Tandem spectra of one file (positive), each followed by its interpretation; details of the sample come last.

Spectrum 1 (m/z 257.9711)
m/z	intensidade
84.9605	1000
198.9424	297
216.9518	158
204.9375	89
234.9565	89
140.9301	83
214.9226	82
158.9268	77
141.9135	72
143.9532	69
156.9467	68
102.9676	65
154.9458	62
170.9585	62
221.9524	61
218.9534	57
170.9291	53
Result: Likely inorganic or metal-containing ion. Eluted at 0.7 min.

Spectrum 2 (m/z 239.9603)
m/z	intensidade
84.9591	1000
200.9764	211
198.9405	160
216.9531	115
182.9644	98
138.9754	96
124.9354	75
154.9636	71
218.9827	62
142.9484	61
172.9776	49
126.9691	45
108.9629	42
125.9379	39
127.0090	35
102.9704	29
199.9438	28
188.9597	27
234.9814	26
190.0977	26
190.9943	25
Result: Likely inorganic or metal-containing ion. Eluted at 0.7 min.

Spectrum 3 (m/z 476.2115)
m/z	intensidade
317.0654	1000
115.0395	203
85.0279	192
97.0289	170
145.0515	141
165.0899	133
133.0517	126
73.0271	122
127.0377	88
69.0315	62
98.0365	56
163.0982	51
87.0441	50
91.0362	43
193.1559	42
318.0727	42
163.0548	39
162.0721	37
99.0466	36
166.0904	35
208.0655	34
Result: C21H34NO11+; most likely C21H30O11 as [M+NH4]+. No structure assigned. Eluted at 6.5 min.
Peak assignments: 165.0899 C10H13O2+; 127.0377 C6H7O3+; 115.0395 C5H7O3+; 97.0289 C5H5O2+; 87.0441 C4H7O2+; 85.0279 C4H5O2+; 73.0271 C3H5O2+
Ranked candidates for C21H30O11 [M+NH4]+: Gein, C=CCc1ccc(OC2OC(COC3OCC(O)C(O)C3O)C(O)C(O)C2O)c(OC)c1: 0.30; C=CCc1ccc(OC)c(OC2OC(COC3OCC(O)C(O)C3O)C(O)C(O)C2O)c1 (in silico): 0.04; 2-Methoxy-4-allylphenyl 6-O-apio-furanosyl-glucopyranoside, C=CCc1ccc(OC2OC(COC3OCC(O)(CO)C3O)C(O)C(O)C2O)c(OC)c1: 0.03; Eugenol O-[a-Arabinofuranosyl-(1->6)-b-glucopyranoside], C=CCc1ccc(OC2OC(COC3OC(CO)C(O)C3O)C(O)C(O)C2O)c(OC)c1: 0.03; not listed: 0.60

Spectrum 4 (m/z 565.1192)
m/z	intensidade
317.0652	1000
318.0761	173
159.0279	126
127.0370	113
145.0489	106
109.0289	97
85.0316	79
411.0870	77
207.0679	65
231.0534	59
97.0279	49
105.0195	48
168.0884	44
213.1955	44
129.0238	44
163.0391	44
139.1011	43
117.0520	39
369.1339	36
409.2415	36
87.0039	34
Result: Tentatively COc1c(-c2ccc(O)c(O)c2)oc2cc(OC3OC(COC(=O)CC(=O)O)C(O)C(O)C3O)cc(O)c2c1=O or a related isomer (C25H24O15, [M+H]+). Eluted at 7.1 min.
Peak assignments: 411.0870 C18H19O11+ (loss of C7H6O4); 317.0652 C16H13O7+; 163.0391 C9H7O3+; 159.0279 C6H7O5+; 145.0489 C6H9O4+; 127.0370 C6H7O3+; 109.0289 C6H5O2+; 105.0195 C3H5O4+; 97.0279 C5H5O2+

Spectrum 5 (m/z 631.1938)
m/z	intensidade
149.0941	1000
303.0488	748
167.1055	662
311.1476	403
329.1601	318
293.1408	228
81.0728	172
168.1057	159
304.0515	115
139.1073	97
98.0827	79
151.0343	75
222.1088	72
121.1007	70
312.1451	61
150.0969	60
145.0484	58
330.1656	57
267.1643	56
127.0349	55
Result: Tentatively Cypellogin A, CC(C)(O)C1CC=C(C(=O)OCC2OC(Oc3c(-c4ccc(O)c(O)c4)oc4cc(O)cc(O)c4c3=O)C(O)C(O)C2O)CC1 or a related isomer (C31H34O14, [M+H]+). Class: Flavonoids. A better scan would help confirm this. Eluted at 7.9 min.
Peak assignments: 329.1601 C16H25O7+; 311.1476 C16H23O6+; 303.0488 C15H11O7+; 293.1408 C16H21O5+; 167.1055 C10H15O2+; 149.0941 C10H13O+; 145.0484 C6H9O4+; 121.1007 C9H13+
Ranked candidates for C31H34O14 [M+H]+: Cypellogin A, CC(C)(O)C1CC=C(C(=O)OCC2OC(Oc3c(-c4ccc(O)c(O)c4)oc4cc(O)cc(O)c4c3=O)C(O)C(O)C2O)CC1: 0.22; CC(C)(O)C1CC=C(C(=O)OCC2OC(Oc3ccc(-c4oc5cc(O)cc(O)c5c(=O)c4O)cc3O)C(O)C(O)C2O)CC1: 0.08; not listed: 0.70

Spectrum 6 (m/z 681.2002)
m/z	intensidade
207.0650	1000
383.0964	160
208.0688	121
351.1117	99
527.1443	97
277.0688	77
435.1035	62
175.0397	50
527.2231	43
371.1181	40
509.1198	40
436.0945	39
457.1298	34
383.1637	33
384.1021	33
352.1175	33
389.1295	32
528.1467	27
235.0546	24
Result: Ion formula probably C31H37O17+. Eluted at 8.2 min.
Peak assignments: 527.1443 C23H27O14+ (loss of C8H10O3); 383.0964 C17H19O10+; 371.1181 C13H23O12+; 351.1117 C10H23O13+; 277.0688 C14H13O6+; 207.0650 C11H11O4+; 175.0397 C10H7O3+

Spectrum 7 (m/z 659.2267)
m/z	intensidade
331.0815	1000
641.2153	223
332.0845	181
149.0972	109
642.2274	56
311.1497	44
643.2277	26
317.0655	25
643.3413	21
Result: C33H39O14+; most likely C33H38O14 as [M+H]+. No structure assigned. A better scan would help confirm this. Eluted at 9.2 min.
Peak assignments: 641.2153 C33H37O13+ (loss of H2O); 331.0815 C17H15O7+; 311.1497 C16H23O6+; 149.0972 C10H13O+

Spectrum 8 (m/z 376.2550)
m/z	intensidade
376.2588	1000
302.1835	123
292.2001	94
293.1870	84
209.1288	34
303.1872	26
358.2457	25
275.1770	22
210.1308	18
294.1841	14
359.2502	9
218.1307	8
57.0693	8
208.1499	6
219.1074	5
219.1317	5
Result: Likely CC(C)(C)C(=O)Nc1cc(NC(=O)C(C)(C)C)cc(NC(=O)C(C)(C)C)c1 (C21H33N3O3, [M+H]+). Eluted at 12.9 min.
Peak assignments: 376.2588 C21H34N3O3+ precursor; 358.2457 C21H32N3O2+ (loss of H2O); 302.1835 C17H24N3O2+ (loss of C4H10O); 292.2001 C16H26N3O2+ from *Nc1cc(NC(=O)C(C)(C)C)cc(NC(=O)C(C)(C)C)c1; 275.1770 C16H23N2O2+ from *c1cc(NC(=O)C(C)(C)C)cc(NC(=O)C(C)(C)C)c1; 209.1288 C11H17N2O2+ (loss of C10H17NO); 57.0693 C4H9+ from *C(C)(C)C
Ranked candidates for C21H33N3O3 [M+H]+: CC(C)(C)C(=O)Nc1cc(NC(=O)C(C)(C)C)cc(NC(=O)C(C)(C)C)c1: 0.76; not listed: 0.24

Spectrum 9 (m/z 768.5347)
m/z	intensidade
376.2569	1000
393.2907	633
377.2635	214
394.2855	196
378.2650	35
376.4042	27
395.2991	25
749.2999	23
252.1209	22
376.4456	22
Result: Tentatively CC(C)(C)C(=O)Nc1cc(NC(=O)C(C)(C)C)cc(NC(=O)C(C)(C)C)c1 (C21H33N3O3, [2M+NH4]+). This ion alone may not settle the call. Eluted at 12.9 min.
Peak assignments: 393.2907 C26H37N2O+

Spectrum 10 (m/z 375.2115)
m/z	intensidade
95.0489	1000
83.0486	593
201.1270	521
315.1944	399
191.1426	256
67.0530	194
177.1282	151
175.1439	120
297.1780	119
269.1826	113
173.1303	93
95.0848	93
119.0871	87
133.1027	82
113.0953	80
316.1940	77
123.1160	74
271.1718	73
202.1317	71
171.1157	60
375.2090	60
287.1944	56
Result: Ion formula probably C22H31O5+. Eluted at 13.3 min.
Peak assignments: 315.1944 C20H27O3+ (loss of C2H4O2); 271.1718 C18H23O2+ (loss of C4H8O3); 201.1270 C14H17O+ (loss of C8H14O4); 191.1426 C13H19O+ (loss of C9H12O4); 177.1282 C12H17O+ (loss of C10H14O4); 173.1303 C13H17+; 171.1157 C13H15+; 133.1027 C10H13+; 123.1160 C9H15+; 119.0871 C9H11+; 113.0953 C7H13O+; 95.0848 C7H11+; 95.0489 C6H7O+; 83.0486 C5H7O+; 67.0530 C5H7+

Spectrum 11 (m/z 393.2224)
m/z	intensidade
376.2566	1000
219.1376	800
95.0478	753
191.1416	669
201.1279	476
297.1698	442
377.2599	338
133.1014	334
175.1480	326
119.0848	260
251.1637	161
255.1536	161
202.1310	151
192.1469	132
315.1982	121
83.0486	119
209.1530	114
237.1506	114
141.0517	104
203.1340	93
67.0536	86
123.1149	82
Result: Ion formula probably C22H33O6+. This ion alone may not settle the call. Eluted at 13.3 min.
Peak assignments: 315.1982 C20H27O3+ (loss of C2H6O3); 297.1698 C16H25O5+ (loss of C6H8O); 251.1637 C15H23O3+ (loss of C7H10O3); 237.1506 C14H21O3+ (loss of C8H12O3); 219.1376 C14H19O2+ (loss of C8H14O4); 209.1530 C13H21O2+ (loss of C9H12O4); 201.1279 C14H17O+ (loss of C8H16O5); 191.1416 C13H19O+; 175.1480 C13H19+; 133.1014 C10H13+; 123.1149 C9H15+; 119.0848 C9H11+; 95.0478 C6H7O+; 83.0486 C5H7O+; 67.0536 C5H7+

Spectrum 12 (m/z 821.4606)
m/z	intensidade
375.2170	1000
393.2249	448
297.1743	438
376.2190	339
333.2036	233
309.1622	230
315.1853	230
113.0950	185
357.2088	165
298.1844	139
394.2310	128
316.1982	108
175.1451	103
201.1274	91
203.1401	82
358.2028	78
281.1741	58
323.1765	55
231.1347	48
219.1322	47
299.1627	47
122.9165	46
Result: Ion formula probably C44H69O14+. A better scan would help confirm this. Eluted at 13.3 min.
Peak assignments: 375.2170 C22H31O5+; 333.2036 C20H29O4+; 323.1765 C25H23+; 309.1622 C24H21+; 299.1627 C19H23O3+; 281.1741 C16H25O4+; 201.1274 C14H17O+; 113.0950 C7H13O+

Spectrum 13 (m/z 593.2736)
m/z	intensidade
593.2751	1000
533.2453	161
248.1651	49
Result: Ion formula probably C32H42NaO9+. A better scan would help confirm this. Eluted at 21.6 min.
Peak assignments: 593.2751 C32H42NaO9+ precursor; 533.2453 C30H38NaO7+ (loss of C2H4O2)

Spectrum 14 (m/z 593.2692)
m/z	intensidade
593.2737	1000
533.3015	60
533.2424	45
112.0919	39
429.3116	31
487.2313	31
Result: Ion formula probably C32H42NaO9+. A better scan would help confirm this. Eluted at 21.7 min.

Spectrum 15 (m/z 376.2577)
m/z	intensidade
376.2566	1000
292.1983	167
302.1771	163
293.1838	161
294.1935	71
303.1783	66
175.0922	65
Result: Tentatively CC(C)(C)C(=O)Nc1cc(NC(=O)C(C)(C)C)cc(NC(=O)C(C)(C)C)c1 (C21H33N3O3, [M+H]+). A better scan would help confirm this. Eluted at 24.3 min.
Peak assignments: 376.2566 C21H34N3O3+ precursor; 302.1771 C18H24NO3+ (loss of C3H10N2); 293.1838 C16H25N2O3+ (loss of C5H9N); 292.1983 C16H26N3O2+ (loss of C5H8O)
Ranked candidates for C21H33N3O3 [M+H]+: CC(C)(C)C(=O)Nc1cc(NC(=O)C(C)(C)C)cc(NC(=O)C(C)(C)C)c1: 0.70; not listed: 0.30

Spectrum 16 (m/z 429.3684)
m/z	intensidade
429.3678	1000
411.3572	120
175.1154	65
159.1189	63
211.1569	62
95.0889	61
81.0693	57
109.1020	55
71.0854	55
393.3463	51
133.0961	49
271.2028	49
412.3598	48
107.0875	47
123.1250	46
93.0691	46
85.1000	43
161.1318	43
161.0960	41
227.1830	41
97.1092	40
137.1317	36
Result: Ion formula probably C29H49O2+. Eluted at 24.4 min.

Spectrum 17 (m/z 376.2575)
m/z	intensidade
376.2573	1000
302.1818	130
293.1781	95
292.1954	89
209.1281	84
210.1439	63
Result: Ion formula probably C21H34N3O3+. A better scan would help confirm this. Eluted at 24.8 min.
Peak assignments: 376.2573 C21H34N3O3+ precursor; 209.1281 C11H17N2O2+ (loss of C10H17NO)

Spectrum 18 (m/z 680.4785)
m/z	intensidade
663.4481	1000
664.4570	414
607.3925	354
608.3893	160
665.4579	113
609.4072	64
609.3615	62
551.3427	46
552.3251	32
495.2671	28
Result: Ion formula probably C42H67NO4P+. This ion alone may not settle the call. Eluted at 26.1 min.
Peak assignments: 663.4481 C42H64O4P+ (loss of NH3); 609.4072 C38H58O4P+ (loss of C4H9N); 608.3893 C37H55NO4P+ (loss of C5H12); 607.3925 C38H56O4P+ (loss of C4H11N)

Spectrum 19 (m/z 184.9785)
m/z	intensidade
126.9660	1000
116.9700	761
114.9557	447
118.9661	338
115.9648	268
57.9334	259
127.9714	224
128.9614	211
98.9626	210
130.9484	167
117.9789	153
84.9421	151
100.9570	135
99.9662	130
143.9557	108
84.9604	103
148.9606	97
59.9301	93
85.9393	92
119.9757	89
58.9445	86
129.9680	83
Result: Likely inorganic or metal-containing ion. Eluted at 27.3 min.

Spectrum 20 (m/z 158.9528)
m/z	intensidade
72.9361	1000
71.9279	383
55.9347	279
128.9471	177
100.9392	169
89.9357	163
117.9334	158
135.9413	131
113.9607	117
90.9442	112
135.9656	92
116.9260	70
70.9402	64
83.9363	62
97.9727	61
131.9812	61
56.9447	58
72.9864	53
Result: Likely inorganic or metal-containing ion. Eluted at 27.7 min.

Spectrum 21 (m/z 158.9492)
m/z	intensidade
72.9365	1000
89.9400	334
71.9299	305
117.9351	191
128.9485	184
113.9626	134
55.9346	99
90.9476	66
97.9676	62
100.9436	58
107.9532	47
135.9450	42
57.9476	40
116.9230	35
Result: Likely inorganic or metal-containing ion. Eluted at 27.8 min.

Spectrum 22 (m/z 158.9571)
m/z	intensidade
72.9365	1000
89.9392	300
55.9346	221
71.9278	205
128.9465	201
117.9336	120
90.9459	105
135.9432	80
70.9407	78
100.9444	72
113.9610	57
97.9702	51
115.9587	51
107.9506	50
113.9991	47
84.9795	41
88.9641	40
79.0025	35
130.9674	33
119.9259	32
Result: Likely inorganic or metal-containing ion. Eluted at 27.9 min.

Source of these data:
Source: Eremophila weldii
Instrument: micrOTOF-Q II
Study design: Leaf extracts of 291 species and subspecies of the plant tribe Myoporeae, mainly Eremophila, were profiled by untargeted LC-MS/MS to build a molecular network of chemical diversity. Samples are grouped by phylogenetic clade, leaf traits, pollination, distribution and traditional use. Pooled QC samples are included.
Setting: eremean
Material: leaf extract
Phylogenetic clade: h10
Study: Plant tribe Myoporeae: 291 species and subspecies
